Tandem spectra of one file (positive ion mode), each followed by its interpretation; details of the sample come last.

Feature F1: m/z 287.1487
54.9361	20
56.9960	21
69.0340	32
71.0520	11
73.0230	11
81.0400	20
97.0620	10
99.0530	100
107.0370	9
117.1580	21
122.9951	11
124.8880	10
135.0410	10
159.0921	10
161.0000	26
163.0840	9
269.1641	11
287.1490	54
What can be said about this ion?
Unknown. Retention 2933 s.

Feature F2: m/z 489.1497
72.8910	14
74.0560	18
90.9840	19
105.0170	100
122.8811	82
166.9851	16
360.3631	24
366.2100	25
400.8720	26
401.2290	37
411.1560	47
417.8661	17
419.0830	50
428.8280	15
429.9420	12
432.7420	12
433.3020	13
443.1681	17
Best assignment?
Unassigned. Retention 2933 s.

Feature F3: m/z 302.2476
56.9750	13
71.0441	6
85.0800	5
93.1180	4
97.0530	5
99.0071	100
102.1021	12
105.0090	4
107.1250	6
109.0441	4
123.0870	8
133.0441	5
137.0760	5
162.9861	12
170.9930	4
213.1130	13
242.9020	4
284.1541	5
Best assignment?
No confident match or formula. Retention 2938 s.

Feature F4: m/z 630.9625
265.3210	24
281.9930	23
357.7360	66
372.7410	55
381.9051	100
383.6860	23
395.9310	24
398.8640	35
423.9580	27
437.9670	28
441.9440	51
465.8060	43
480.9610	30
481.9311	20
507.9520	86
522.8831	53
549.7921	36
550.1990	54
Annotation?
Likely inorganic or metal-containing ion. Retention 2939 s.

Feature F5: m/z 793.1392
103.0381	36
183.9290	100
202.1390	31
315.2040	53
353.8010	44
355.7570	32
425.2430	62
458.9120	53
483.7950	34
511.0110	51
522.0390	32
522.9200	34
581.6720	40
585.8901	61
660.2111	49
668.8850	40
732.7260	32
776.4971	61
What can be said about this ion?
Not annotated. Retention 2940 s.

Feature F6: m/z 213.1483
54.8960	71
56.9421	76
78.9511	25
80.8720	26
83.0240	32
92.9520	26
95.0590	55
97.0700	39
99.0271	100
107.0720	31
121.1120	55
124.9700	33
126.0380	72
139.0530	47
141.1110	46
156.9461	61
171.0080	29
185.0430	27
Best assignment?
No confident match or formula. Retention 2940 s.

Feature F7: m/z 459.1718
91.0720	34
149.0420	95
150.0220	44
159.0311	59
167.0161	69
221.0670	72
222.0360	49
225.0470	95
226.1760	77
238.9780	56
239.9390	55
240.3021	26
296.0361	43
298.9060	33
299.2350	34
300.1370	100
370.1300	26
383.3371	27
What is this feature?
Not annotated. Retention 2940 s.

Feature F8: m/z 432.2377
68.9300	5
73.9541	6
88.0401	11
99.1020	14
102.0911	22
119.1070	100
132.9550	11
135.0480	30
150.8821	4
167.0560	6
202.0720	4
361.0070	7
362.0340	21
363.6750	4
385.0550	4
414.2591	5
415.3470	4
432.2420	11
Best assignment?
Unknown. Retention 2940 s.

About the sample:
Organism: Homo sapiens
MS platform: Orbitrap Eclipse
Study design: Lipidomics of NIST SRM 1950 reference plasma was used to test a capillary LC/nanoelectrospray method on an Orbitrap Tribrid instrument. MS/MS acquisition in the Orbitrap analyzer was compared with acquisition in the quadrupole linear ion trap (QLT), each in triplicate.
Method: MS/MS in quadrupole linear ion trap
Material: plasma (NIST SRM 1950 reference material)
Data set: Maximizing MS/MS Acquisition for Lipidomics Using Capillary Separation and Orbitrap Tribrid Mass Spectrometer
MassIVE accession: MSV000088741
